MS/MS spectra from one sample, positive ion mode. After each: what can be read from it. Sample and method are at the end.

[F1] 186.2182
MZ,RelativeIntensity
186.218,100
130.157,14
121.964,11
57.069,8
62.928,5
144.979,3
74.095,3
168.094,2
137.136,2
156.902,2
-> Small ions: 74.095 C4H12N+. Elutes at 9.3 min.

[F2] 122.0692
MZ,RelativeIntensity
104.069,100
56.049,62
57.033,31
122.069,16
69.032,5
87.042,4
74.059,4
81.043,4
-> Small ions: 57.033 C3H5O+, 56.049 C3H6N+. Elutes at 9.4 min.

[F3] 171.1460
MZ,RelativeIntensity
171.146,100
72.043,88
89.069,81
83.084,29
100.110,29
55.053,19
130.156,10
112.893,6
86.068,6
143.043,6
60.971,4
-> Small ions: 72.043 C3H6NO+. Elutes at 9.4 min.

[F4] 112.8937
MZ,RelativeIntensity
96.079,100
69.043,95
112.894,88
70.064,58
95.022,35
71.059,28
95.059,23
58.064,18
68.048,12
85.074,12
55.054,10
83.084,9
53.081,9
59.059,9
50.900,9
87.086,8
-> No confident match or formula. Elutes at 9.1 min.

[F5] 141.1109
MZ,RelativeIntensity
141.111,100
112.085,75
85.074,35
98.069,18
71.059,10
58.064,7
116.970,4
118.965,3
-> Small ions: 71.059 C3H7N2+, 58.064 C3H8N+. Elutes at 8.3 min.

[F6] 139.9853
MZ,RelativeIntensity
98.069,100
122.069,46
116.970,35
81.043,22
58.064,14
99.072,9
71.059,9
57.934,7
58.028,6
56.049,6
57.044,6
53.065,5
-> No confident match or formula. Elutes at 9.1 min.

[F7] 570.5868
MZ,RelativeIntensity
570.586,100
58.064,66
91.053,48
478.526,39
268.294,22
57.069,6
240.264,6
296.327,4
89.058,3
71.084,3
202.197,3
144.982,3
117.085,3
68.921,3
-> Small ions: 89.058 C4H9O2+, 58.064 C3H8N+, 57.069 C4H9+. Elutes at 8.5 min.

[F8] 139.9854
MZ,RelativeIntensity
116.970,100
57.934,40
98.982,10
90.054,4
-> Reads as inorganic or metal-containing ion. This scan alone may not settle the call. Elutes at 8.3 min.

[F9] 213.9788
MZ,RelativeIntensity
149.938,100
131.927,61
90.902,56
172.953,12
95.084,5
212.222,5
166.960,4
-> Reads as inorganic or metal-containing ion. Elutes at 9.0 min.

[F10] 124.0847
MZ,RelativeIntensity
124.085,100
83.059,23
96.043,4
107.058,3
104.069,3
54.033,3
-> Neutral losses: NH3 to 107.058. Small ions: 54.033 C3H4N+. Elutes at 9.3 min.

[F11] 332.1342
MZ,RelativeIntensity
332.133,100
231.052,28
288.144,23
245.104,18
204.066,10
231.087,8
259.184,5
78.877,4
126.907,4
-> Candidate ion formulas, none certain: C14H22NO8+, score 0.47. Elutes at 8.3 min.

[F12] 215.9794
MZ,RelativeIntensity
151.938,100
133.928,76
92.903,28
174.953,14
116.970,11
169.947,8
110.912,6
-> Reads as inorganic or metal-containing ion. Elutes at 8.5 min.

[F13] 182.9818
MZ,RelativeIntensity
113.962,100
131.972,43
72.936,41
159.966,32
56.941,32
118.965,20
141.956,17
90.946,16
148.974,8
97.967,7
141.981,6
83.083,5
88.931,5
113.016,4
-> Reads as inorganic or metal-containing ion. This scan alone may not settle the call. Elutes at 8.9 min.

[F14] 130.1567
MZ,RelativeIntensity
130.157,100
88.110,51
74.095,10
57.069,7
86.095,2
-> Small ions: 74.095 C4H12N+, 57.069 C4H9+. Elutes at 9.3 min.

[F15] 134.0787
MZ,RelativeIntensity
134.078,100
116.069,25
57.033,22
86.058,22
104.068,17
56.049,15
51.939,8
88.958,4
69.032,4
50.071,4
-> Neutral losses: CH2O to 104.068. Small ions: 57.033 C3H5O+, 56.049 C3H6N+. Elutes at 8.5 min.

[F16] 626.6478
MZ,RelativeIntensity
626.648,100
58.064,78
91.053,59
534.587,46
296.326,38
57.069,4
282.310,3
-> Small ions: 58.064 C3H8N+, 57.069 C4H9+. Elutes at 8.8 min.

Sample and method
Organism or sample type: Mus musculus
Mass spectrometer: Q Exactive
Method: Q Exactive
Strain: C57BL/6J
Material: feces
Study: Hyperglycemic Gut Antibiotic Resilience
Tags: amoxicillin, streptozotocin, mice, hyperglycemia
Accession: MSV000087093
